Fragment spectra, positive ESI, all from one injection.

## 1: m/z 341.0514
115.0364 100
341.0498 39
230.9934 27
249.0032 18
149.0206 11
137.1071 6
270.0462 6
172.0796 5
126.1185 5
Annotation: [M+Na]+ of C9H18O10S; a weak lead is O=S(=O)(O)CC1OC(OCC(O)CO)C(O)C(O)C1O or something close to it. Confidence 0.70. It comes off at 0.3 min.
Chance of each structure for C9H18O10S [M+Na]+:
- O=S(=O)(O)CC1OC(OCC(O)CO)C(O)C(O)C1O 0.70
- O=S(=O)(O)CC1OC(OC(CO)CO)C(O)C(O)C1O 0.13
- not listed 0.17
Assigned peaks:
- 341.0498: C9H18NaO10S+ (precursor)
- 249.0032: C6H10NaO7S+
- 115.0364: C3H8NaO3+

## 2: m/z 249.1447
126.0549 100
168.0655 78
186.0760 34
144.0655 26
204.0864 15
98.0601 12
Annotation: Tentative composition C10H21N2O5+. Confidence 0.81. It comes off at 0.4 min.
Assigned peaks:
- 204.0864: C8H14NO5+
- 186.0760: C8H12NO4+
- 168.0655: C8H10NO3+
- 144.0655: C6H10NO3+
- 126.0549: C6H8NO2+
- 98.0601: C5H8NO+

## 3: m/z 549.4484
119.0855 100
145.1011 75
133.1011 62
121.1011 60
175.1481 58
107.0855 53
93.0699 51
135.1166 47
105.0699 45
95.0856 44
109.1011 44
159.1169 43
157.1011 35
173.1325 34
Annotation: Ion C32H62NaO5+, likely [M+Na]+ of C32H62O5; structure open. Another ion of the same compound would help confirm this. Confidence 0.75. It comes off at 9.0 min.
Assigned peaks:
- 175.1481: C13H19+
- 173.1325: C13H17+
- 159.1169: C12H15+
- 157.1011: C12H13+
- 145.1011: C11H13+
- 135.1166: C10H15+
- 133.1011: C10H13+
- 121.1011: C9H13+
- 119.0855: C9H11+
- 109.1011: C8H13+
- 107.0855: C8H11+
- 105.0699: C8H9+
- 95.0856: C7H11+
- 93.0699: C7H9+

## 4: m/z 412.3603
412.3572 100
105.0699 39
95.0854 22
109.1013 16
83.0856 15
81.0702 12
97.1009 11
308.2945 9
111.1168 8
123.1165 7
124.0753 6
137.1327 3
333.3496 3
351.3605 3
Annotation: By mass alone: 137.1327 C10H17+, 123.1165 C9H15+, 111.1168 C8H15+, 109.1013 C8H13+, 105.0699 C8H9+, 97.1009 C7H13+, 95.0854 C7H11+, 83.0856 C6H11+, 81.0702 C6H9+. Ranked ion formulas (unconfirmed): C25H50NOS+ (score 0.37, explains 88%). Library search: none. It comes off at 9.1 min.

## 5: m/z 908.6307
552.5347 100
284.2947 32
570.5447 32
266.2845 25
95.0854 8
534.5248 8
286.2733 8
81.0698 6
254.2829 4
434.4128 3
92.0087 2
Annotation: By mass alone: 95.0854 C7H11+, 81.0698 C6H9+. No formula scored well. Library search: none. It comes off at 9.4 min.

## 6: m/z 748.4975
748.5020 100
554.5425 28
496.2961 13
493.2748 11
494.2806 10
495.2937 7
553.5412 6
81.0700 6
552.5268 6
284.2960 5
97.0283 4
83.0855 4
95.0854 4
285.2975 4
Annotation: By mass alone: 97.0283 C5H5O2+, 95.0854 C7H11+, 83.0855 C6H11+, 81.0700 C6H9+. No formula scored well. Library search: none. It comes off at 10.0 min.

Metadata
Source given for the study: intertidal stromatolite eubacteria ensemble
Mass spectrometer: Q Exactive
Preparation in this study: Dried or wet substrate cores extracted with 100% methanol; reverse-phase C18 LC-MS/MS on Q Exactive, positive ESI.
Sample: time: day 2; core depth: bottom; method: C18 reverse phase, positive ESI, Q Exactive; material: stromatolite substrate core; extract: methanol (100%); setting: Middle of pool
Dataset: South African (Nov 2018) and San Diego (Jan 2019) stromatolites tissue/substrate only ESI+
